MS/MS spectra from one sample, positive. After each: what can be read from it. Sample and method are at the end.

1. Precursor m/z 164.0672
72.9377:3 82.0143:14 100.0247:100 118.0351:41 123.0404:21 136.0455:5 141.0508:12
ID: Probably not a sample metabolite as such: magnesium adduct ion, MgC6H10N3O+. Eluted at 14.0 min.

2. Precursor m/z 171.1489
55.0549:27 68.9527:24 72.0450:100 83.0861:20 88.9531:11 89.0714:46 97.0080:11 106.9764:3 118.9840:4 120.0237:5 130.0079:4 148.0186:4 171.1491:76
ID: [M+H]+ of C9H18N2O; best candidate, uncertain: 3-Cyclohexyl-1,1-dimethylurea, CN(C)C(=O)NC1CCCCC1. Eluted at 14.0 min.
Ranked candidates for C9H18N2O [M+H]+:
  3-Cyclohexyl-1,1-dimethylurea, CN(C)C(=O)NC1CCCCC1 (0.50)
  none of these (0.50)
Annotated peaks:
  171.1491: precursor
  89.0714: C3H9N2O+
  83.0861: C6H11+
  72.0450: C3H6NO+
  55.0549: C4H7+

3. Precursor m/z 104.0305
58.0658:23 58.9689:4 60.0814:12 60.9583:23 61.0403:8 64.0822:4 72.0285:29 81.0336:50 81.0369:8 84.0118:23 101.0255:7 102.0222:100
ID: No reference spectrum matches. No formula scored well. Eluted at 14.1 min.

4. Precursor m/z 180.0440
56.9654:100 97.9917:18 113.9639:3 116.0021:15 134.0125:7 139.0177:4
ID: Probably not a sample metabolite as such: calcium adduct ion, CaC6H10N3O+. Eluted at 14.1 min.

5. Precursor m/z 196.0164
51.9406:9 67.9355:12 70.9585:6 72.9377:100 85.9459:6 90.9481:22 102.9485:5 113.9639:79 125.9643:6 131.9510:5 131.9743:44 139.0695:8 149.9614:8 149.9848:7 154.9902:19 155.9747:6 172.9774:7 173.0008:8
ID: Reads as inorganic or metal-containing ion. Eluted at 14.1 min.

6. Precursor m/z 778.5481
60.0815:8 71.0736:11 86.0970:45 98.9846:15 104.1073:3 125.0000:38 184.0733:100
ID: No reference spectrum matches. No formula scored well. Low-mass fragments fit 86.0970 C5H12N+, 60.0815 C3H10N+. Eluted at 14.2 min.

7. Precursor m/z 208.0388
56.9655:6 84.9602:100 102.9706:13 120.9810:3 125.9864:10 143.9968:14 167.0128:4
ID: Reads as inorganic or metal-containing ion. Eluted at 14.2 min.

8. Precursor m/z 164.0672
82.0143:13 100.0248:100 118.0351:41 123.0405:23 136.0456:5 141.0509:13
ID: Probably not a sample metabolite as such: magnesium adduct ion, MgC6H10N3O+. Eluted at 14.2 min.

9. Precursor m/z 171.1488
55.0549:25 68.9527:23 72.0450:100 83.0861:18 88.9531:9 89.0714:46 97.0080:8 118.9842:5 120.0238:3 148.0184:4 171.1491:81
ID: [M+H]+ of C9H18N2O; best candidate, uncertain: 3-Cyclohexyl-1,1-dimethylurea, CN(C)C(=O)NC1CCCCC1. Eluted at 14.2 min.
Ranked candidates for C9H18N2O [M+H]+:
  3-Cyclohexyl-1,1-dimethylurea, CN(C)C(=O)NC1CCCCC1 (0.50)
  none of these (0.50)
Annotated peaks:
  171.1491: precursor
  89.0714: C3H9N2O+
  83.0861: C6H11+
  72.0450: C3H6NO+
  55.0549: C4H7+

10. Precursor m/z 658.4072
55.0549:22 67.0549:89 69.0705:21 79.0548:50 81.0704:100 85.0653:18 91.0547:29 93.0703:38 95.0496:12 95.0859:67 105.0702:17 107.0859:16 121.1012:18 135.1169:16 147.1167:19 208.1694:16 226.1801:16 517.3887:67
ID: Best ion formula, uncertain: C34H61NO9P+. Eluted at 14.2 min.
Annotated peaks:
  517.3887: C32H53O5+
  226.1801: C13H24NO2+
  208.1694: C13H22NO+
  147.1167: C11H15+
  135.1169: C10H15+
  121.1012: C9H13+
  107.0859: C8H11+
  105.0702: C8H9+
  95.0859: C7H11+
  95.0496: C6H7O+
  93.0703: C7H9+
  91.0547: C7H7+
  85.0653: C5H9O+
  81.0704: C6H9+
  79.0548: C6H7+
  69.0705: C5H9+
  67.0549: C5H7+
  55.0549: C4H7+

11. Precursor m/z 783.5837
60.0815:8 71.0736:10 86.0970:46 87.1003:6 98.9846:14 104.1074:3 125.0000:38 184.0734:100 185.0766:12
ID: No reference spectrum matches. No formula scored well. Low-mass fragments fit 86.0970 C5H12N+, 60.0815 C3H10N+. Eluted at 14.3 min.

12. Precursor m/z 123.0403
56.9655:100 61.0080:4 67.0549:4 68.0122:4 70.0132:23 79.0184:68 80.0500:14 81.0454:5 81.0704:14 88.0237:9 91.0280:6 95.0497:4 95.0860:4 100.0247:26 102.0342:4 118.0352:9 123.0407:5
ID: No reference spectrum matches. No formula scored well. Eluted at 14.3 min.

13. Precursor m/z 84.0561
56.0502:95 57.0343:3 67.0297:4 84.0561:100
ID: Ion C3H6N3+, likely [M+H]+ of C3H5N3; structure open. Eluted at 14.3 min.

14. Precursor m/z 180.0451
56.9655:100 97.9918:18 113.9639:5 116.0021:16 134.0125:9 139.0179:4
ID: Probably not a sample metabolite as such: calcium adduct ion, CaC6H10N3O+. Eluted at 14.3 min.

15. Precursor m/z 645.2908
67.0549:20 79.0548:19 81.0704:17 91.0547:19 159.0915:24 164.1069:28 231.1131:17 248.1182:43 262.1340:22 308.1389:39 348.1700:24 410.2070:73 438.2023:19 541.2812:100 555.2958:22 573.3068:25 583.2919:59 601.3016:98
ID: Best ion formula, uncertain: C35H41N4O8+. This ion alone may not settle the call. Eluted at 14.3 min.
Annotated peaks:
  601.3016: C34H41N4O6+
  583.2919: C34H39N4O5+
  573.3068: C33H41N4O5+
  438.2023: C24H28N3O5+
  410.2070: C23H28N3O4+
  348.1700: C18H24N2O5+•
  308.1389: C15H20N2O5+•
  262.1340: C17H16N3+
  248.1182: C16H14N3+
  231.1131: C13H15N2O2+
  164.1069: C10H14NO+
  159.0915: C10H11N2+
  91.0547: C7H7+
  81.0704: C6H9+
  79.0548: C6H7+
  67.0549: C5H7+

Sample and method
Source: Arabidopsis thaliana
Mass spectrometer: Q Exactive
Run details: material: leaves; extract: methanol-water (1:1); treatment: wounding; setting: ambient light; genotype: sulfotransferase 2a mutant; method: C18 reverse phase, positive ESI, Q Exactive; time: 1 h after wounding
Data set: Athaliana WT mutant 0-6h positive mode
